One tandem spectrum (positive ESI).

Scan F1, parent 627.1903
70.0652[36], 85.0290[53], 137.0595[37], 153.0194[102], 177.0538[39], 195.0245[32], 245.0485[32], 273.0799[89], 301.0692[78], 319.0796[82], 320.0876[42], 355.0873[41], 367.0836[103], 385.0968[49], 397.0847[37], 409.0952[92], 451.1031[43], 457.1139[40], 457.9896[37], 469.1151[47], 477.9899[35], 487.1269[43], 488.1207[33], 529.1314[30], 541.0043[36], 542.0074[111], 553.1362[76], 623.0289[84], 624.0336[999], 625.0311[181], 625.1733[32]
The ion is C28H35O16+. A better scan would help confirm this. Some main peaks are unassigned, so the spectrum may be mixed. RT = 3.7 min

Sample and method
Source given for the study: food metagenome
Mass spectrometer: maXis
Preparation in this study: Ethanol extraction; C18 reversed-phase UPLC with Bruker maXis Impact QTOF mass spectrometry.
Extract: ethanol
Material: food
Method: C18 RP-UPLC, Bruker maXis Impact QTOF
Title: ONR - Human Diet - QTOF
MassIVE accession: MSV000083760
